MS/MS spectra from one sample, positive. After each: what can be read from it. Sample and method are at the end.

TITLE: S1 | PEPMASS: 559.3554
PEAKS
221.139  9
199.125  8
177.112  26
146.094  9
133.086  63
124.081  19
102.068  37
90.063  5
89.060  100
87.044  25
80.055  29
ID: Fragments with one fitting formula: 89.060 C4H9O2+, 87.044 C4H7O2+. Commonly read as 89.060 (polyethylene glycol unit), though other structures fit. Eluted at 7.5 min.

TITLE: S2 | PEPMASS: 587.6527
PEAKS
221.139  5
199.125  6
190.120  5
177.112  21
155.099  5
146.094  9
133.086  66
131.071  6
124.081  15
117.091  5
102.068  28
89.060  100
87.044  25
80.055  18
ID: Fragments with one fitting formula: 89.060 C4H9O2+, 87.044 C4H7O2+. Commonly read as 89.060 (polyethylene glycol unit), though other structures fit. Eluted at 7.5 min.

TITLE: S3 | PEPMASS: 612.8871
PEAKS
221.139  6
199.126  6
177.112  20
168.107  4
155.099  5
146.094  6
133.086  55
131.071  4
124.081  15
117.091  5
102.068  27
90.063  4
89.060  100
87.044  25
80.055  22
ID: Fragments with one fitting formula: 89.060 C4H9O2+, 87.044 C4H7O2+. Commonly read as 89.060 (polyethylene glycol unit), though other structures fit. Eluted at 7.4 min.

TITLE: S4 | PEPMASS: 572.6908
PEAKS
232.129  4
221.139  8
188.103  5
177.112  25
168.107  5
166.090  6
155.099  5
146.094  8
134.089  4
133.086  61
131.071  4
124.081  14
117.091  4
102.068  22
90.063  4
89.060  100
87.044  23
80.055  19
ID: Fragments with one fitting formula: 89.060 C4H9O2+, 87.044 C4H7O2+. Commonly read as 89.060 (polyethylene glycol unit), though other structures fit. Eluted at 7.3 min.

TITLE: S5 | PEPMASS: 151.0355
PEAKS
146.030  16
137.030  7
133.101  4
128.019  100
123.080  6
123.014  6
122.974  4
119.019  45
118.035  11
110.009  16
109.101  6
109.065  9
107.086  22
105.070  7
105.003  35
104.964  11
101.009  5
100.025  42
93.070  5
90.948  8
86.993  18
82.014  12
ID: Reads as magnesium adduct ion (MgC5H7N2O2+). Eluted at 0.8 min.

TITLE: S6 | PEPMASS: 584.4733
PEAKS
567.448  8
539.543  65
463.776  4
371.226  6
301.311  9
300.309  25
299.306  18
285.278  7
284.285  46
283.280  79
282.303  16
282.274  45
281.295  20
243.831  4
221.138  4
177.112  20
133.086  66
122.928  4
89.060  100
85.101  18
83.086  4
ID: Tentatively CCCCCCCCCCCCCCOCCOCCOCCOCCOCCOCCOCCOCCO or a related isomer (C30H62O9, [M+NH4]+). Some main peaks are unassigned, so the spectrum may be mixed. Eluted at 11.3 min.

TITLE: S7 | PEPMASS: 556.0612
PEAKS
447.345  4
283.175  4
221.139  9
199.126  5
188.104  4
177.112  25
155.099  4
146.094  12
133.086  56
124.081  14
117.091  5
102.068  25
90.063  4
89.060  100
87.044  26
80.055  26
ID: Fragments with one fitting formula: 89.060 C4H9O2+, 87.044 C4H7O2+. Commonly read as 89.060 (polyethylene glycol unit), though other structures fit. Eluted at 7.5 min.

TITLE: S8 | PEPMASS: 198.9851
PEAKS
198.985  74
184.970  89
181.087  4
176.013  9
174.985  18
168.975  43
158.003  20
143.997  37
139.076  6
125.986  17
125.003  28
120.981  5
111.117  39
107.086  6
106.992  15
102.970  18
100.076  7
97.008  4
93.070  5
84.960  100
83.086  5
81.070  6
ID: Reads as calcium adduct ion (CaC5H7N2O2S+). Eluted at 0.7 min.

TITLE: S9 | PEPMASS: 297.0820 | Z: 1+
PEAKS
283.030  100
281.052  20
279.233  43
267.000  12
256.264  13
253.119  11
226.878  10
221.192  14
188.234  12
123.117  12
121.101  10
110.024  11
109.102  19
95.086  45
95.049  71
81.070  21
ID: Fragments with one fitting formula: 110.024 C5H4NO2+, 95.086 C7H11+, 81.070 C6H9+. Eluted at 10.5 min.

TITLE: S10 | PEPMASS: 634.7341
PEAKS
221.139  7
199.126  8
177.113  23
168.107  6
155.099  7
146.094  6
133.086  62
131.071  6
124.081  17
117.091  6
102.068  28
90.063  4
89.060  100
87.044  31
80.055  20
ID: Fragments with one fitting formula: 89.060 C4H9O2+, 87.044 C4H7O2+. Commonly read as 89.060 (polyethylene glycol unit), though other structures fit. Eluted at 7.5 min.

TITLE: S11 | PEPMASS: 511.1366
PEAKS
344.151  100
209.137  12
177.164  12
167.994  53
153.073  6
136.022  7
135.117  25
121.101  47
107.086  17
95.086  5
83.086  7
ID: Fragments with one fitting formula: 135.117 C10H15+, 121.101 C9H13+, 107.086 C8H11+, 95.086 C7H11+, 83.086 C6H11+. Eluted at 10.9 min.

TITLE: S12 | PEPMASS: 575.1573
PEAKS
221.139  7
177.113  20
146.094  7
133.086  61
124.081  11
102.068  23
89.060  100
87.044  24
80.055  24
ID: Fragments with one fitting formula: 89.060 C4H9O2+, 87.044 C4H7O2+. Commonly read as 89.060 (polyethylene glycol unit), though other structures fit. Eluted at 7.1 min.

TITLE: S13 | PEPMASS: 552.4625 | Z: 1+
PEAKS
399.043  5
330.264  26 [C18H36NO4+]
312.253  100 [C18H34NO3+]
309.361  4
237.222  39 [C16H29O+]
219.210  10 [C16H27+]
169.095  5
155.033  4 [C7H7O4+]
149.132  8 [C11H17+]
137.133  7 [C10H17+]
135.117  19 [C10H15+]
132.136  4
123.117  6 [C9H15+]
121.101  19 [C9H13+]
107.086  6 [C8H11+]
97.101  9 [C7H13+]
95.086  16 [C7H11+]
93.070  6 [C7H9+]
83.086  21 [C6H11+]
81.070  9 [C6H9+]
76.040  99 [C2H6NO2+]
ID: Tentatively CC(C)CCCCCCCC=CCCC(=O)OC(CCCCCCCCCCC(C)C)CC(=O)NCC(=O)O or a related isomer (C33H61NO5, [M+H]+). Class: Carboxylic acids and derivatives. Eluted at 11.6 min.
Possible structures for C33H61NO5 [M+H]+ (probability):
- CC(C)CCCCCCCC=CCCC(=O)OC(CCCCCCCCCCC(C)C)CC(=O)NCC(=O)O: 0.18
- 2-[8-[(Z)-pentadec-9-enoyl]oxyhexadecanoylamino]acetic acid, CCCCCC=CCCCCCCCC(=O)OC(CCCCCCCC)CCCCCCC(=O)NCC(=O)O: 0.09
- other: 0.73

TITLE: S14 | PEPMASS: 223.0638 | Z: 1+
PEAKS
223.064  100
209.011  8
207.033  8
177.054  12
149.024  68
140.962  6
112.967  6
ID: Reads as calcium adduct ion (CaC10H15O3+). Eluted at 10.9 min.

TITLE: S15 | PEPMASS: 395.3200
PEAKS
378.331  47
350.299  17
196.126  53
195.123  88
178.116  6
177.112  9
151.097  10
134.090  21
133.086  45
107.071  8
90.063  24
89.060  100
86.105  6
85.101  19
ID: C20H44NO6+; most likely C20H40O6 as [M+NH4]+. No structure assigned. What was isolated is the M+1 isotope of that ion. Eluted at 11.0 min.

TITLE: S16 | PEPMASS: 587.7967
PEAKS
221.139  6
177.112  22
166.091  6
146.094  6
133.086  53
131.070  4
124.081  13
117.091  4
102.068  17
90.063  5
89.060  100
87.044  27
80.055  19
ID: Fragments with one fitting formula: 89.060 C4H9O2+, 87.044 C4H7O2+. Commonly read as 89.060 (polyethylene glycol unit), though other structures fit. Eluted at 7.5 min.

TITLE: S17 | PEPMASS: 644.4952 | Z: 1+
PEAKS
644.497  6 [precursor]
630.544  6
627.470  9 [C32H67O11+ (NH3 lost)]
270.152  4
243.765  4
177.112  22 [C8H17O4+]
133.086  89 [C6H13O3+]
131.082  7
117.091  5 [C6H13O2+]
116.046  4
114.054  6
111.116  5 [C8H15+]
97.102  5 [C7H13+]
89.060  100 [C4H9O2+]
87.044  5 [C4H7O2+]
85.101  31 [C6H13+]
85.097  4
ID: Tentatively CCCCCCCCCCCCOCCOCCOCCOCCOCCOCCOCCOCCOCCOCCO or a related isomer (C32H66O11, [M+NH4]+). Class: Organooxygen compounds. Eluted at 10.5 min.
Possible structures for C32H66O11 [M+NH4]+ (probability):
- CCCCCCCCCCCCOCCOCCOCCOCCOCCOCCOCCOCCOCCOCCO: 0.63
- CC(C)CC(C)CC(CC(C)C)OCCOCCOCCOCCOCCOCCOCCOCCOCCOCCO: 0.03
- other: 0.34

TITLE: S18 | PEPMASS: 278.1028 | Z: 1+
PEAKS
278.103  37 [precursor]
222.041  16 [C11H12NS2+ (C4H8 lost)]
167.994  100 [C7H6NS2+]
111.117  8 [C8H15+]
ID: C15H20NS2+; most likely C15H19NS2 as [M+H]+. No structure assigned. Class: Benzothiazoles. Eluted at 11.2 min.

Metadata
Acquired on: Q-Exactive
Run type: blank
Method: Q-Exactive LC-MS/MS
Dataset: DOM Scripps Pier - 02162016
Repository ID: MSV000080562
